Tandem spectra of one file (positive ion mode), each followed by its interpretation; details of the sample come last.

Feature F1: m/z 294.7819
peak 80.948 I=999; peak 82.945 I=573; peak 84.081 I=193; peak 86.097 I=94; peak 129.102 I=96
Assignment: Likely inorganic or metal-containing ion. Estimated probability 0.80. It comes off at 48 s.

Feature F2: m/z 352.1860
peak 84.045 I=96 "C4H6NO+"; peak 84.081 I=230 "C5H10N+"; peak 86.097 I=317 "C5H12N+"; peak 120.081 I=516 "C8H10N+"; peak 129.102 I=176 "C6H13N2O+"; peak 136.076 I=999 "C8H10NO+"; peak 143.118 I=98 "C7H15N2O+"; peak 171.113 I=52 "C8H15N2O2+"; peak 191.118 I=97 "C11H15N2O+"; peak 219.149 I=65 "C13H19N2O+"; peak 235.144 I=514 "C13H19N2O2+"; peak 249.160 I=53 "C14H21N2O2+"; peak 253.118 I=74 "C12H17N2O4+ (C5H9NO lost)"; peak 263.139 I=108 "C14H19N2O3+ (C3H7NO2 lost)"
Assignment: [M+H]+ of C17H25N3O5; a weak lead is Tyr-Val-Ala, CC(NC(=O)C(NC(=O)C(N)Cc1ccc(O)cc1)C(C)C)C(=O)O or something close to it. Estimated probability 0.52. It comes off at 124 s.
Possible structures for C17H25N3O5 [M+H]+ (probability): Tyr-Val-Ala, CC(NC(=O)C(NC(=O)C(N)Cc1ccc(O)cc1)C(C)C)C(=O)O 0.13; Tyr-Ala-Val, CC(NC(=O)C(N)Cc1ccc(O)cc1)C(=O)NC(C(=O)O)C(C)C 0.12; Val-Tyr-Ala, CC(NC(=O)C(Cc1ccc(O)cc1)NC(=O)C(N)C(C)C)C(=O)O 0.03; not listed 0.72

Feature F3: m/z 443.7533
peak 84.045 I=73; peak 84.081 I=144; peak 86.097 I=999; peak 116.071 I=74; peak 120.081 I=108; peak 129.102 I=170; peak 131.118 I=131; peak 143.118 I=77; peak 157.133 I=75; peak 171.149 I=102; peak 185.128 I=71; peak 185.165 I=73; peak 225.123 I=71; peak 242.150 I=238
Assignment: Small ions: 171.149 C9H19N2O+, 157.133 C8H17N2O+, 143.118 C7H15N2O+, 131.118 C6H15N2O+, 129.102 C6H13N2O+, 120.081 C8H10N+, 116.071 C5H10NO2+, 86.097 C5H12N+, 84.081 C5H10N+, 84.045 C4H6NO+. It comes off at 228 s.

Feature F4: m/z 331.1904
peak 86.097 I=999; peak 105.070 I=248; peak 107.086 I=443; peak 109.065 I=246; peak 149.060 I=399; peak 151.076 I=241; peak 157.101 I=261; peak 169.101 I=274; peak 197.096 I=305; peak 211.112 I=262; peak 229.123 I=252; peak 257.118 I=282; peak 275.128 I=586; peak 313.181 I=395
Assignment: Precursor loses H2O to 313.181, C4H8 to 275.128. Small ions: 169.101 C13H13+, 157.101 C12H13+, 109.065 C7H9O+, 107.086 C8H11+, 105.070 C8H9+, 86.097 C5H12N+. It comes off at 318 s.

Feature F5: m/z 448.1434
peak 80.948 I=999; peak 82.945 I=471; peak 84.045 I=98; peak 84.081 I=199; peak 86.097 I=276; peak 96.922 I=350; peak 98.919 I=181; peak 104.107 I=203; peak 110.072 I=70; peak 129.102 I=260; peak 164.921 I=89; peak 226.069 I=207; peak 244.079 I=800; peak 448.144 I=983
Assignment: Small ions: 129.102 C6H13N2O+, 104.107 C5H14NO+, 86.097 C5H12N+, 84.081 C5H10N+, 84.045 C4H6NO+. It comes off at 42 s.

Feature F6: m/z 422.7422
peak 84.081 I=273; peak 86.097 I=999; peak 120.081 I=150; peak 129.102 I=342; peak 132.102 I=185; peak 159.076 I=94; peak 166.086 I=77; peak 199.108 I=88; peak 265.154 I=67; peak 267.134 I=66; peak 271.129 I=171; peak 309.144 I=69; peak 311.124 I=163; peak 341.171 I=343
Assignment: Small ions: 159.076 C6H11N2O3+, 132.102 C6H14NO2+, 129.102 C6H13N2O+, 120.081 C8H10N+, 86.097 C5H12N+, 84.081 C5H10N+. It comes off at 242 s.

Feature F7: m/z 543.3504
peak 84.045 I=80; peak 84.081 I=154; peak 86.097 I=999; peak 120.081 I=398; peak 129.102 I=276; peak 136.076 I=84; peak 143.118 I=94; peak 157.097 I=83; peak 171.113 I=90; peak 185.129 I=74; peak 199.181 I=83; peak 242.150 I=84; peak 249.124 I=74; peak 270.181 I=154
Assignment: Small ions: 171.113 C8H15N2O2+, 157.097 C7H13N2O2+, 143.118 C7H15N2O+, 136.076 C8H10NO+, 129.102 C6H13N2O+, 120.081 C8H10N+, 86.097 C5H12N+, 84.081 C5H10N+, 84.045 C4H6NO+. It comes off at 271 s.

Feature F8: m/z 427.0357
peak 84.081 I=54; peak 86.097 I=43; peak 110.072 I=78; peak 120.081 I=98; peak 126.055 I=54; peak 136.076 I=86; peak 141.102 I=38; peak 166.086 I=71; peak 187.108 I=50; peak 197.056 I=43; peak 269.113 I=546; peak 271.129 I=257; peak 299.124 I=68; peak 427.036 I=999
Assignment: Small ions: 141.102 C7H13N2O+, 136.076 C8H10NO+, 126.055 C6H8NO2+, 120.081 C8H10N+, 86.097 C5H12N+, 84.081 C5H10N+. It comes off at 84 s.

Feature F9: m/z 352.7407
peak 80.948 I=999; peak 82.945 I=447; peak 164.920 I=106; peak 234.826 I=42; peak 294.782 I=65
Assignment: Likely inorganic or metal-containing ion. Estimated probability 0.80. It comes off at 44 s.

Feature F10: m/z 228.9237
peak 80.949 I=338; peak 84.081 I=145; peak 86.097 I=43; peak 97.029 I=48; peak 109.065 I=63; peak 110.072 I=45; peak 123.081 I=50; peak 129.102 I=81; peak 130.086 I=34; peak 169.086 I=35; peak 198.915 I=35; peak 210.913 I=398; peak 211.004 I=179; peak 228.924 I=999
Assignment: Precursor loses H2O to 210.913. It comes off at 37 s.

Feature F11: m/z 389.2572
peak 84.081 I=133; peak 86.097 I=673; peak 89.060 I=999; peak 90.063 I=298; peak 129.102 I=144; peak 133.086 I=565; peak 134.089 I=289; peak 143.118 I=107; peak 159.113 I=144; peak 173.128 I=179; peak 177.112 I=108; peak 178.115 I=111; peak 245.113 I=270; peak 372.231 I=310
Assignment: Precursor loses NH3 to 372.231. Small ions: 173.128 C8H17N2O2+, 159.113 C7H15N2O2+, 143.118 C7H15N2O+, 133.086 C6H13O3+, 129.102 C6H13N2O+, 89.060 C4H9O2+, 86.097 C5H12N+, 84.081 C5H10N+. It comes off at 211 s.

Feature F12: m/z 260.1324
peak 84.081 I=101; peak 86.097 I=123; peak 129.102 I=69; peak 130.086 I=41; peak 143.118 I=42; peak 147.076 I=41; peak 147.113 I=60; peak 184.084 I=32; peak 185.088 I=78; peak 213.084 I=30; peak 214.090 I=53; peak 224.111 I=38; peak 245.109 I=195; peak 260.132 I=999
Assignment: Ion C11H19N2O5+, likely [M+H]+ of C11H18N2O5; structure open. What was isolated is the M+1 isotope of that ion. Estimated probability 0.90. It comes off at 42 s.

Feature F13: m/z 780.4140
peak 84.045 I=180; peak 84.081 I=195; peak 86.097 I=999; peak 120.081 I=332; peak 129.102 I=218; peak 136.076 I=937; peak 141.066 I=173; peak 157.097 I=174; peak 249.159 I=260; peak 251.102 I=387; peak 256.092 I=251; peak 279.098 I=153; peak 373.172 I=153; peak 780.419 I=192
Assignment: Small ions: 157.097 C7H13N2O2+, 141.066 C6H9N2O2+, 136.076 C8H10NO+, 129.102 C6H13N2O+, 120.081 C8H10N+, 86.097 C5H12N+, 84.081 C5H10N+, 84.045 C4H6NO+. It comes off at 316 s.

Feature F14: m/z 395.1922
peak 84.045 I=249 "C4H6NO+"; peak 84.081 I=150 "C5H10N+"; peak 86.097 I=179 "C5H12N+"; peak 101.071 I=209 "C4H9N2O+"; peak 120.081 I=433 "C8H10N+"; peak 129.102 I=147 "C6H13N2O+"; peak 130.050 I=699 "C5H8NO3+"; peak 136.076 I=78 "C8H10NO+"; peak 147.076 I=999 "C5H11N2O3+"; peak 176.107 I=82 "C11H14NO+"; peak 177.102 I=80 "C10H13N2O+"; peak 221.128 I=775 "C12H17N2O2+"; peak 249.123 I=90 "C13H17N2O3+"; peak 294.144 I=85 "C14H20N3O4+"
Assignment: [M+H]+ of C18H26N4O6; a weak lead is Thr-Phe-Gln, CC(O)C(N)C(=O)NC(Cc1ccccc1)C(=O)NC(CCC(N)=O)C(=O)O or something close to it. Class: Polypeptides. Estimated probability 0.63. It comes off at 115 s.
Possible structures for C18H26N4O6 [M+H]+ (probability): Thr-Phe-Gln, CC(O)C(N)C(=O)NC(Cc1ccccc1)C(=O)NC(CCC(N)=O)C(=O)O 0.63; not listed 0.37

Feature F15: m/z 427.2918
peak 84.081 I=195 "C5H10N+"; peak 86.097 I=999 "C5H12N+"; peak 116.071 I=468 "C5H10NO2+"; peak 120.081 I=138 "C8H10N+"; peak 129.102 I=789 "C6H13N2O+"; peak 169.133 I=435 "C9H17N2O+"; peak 171.149 I=425 "C9H19N2O+"; peak 185.165 I=193 "C10H21N2O+"; peak 197.128 I=363 "C10H17N2O2+"; peak 199.144 I=486 "C10H19N2O2+"; peak 201.123 I=178 "C9H17N2O3+"; peak 213.160 I=201 "C11H21N2O2+"; peak 229.154 I=272 "C11H21N2O3+"; peak 244.165 I=198 "C11H22N3O3+"
Assignment: Ion C21H39N4O5+, likely [M+H]+ of C21H38N4O5; structure open. This scan alone may not settle the call. Estimated probability 0.87. It comes off at 260 s.

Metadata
Source given for the study: environmental samples
Mass spectrometer: Q Exactive
Study design: Seawater dissolved organic matter from a California red tide event was profiled by LC-MS/MS in positive mode. Samples were acquired with standard data-dependent acquisition and with IODA-guided acquisition, across several sample types and sites with triplicate injections.
Method: DDA acquisition, positive mode
Material: seawater dissolved organic matter
Study: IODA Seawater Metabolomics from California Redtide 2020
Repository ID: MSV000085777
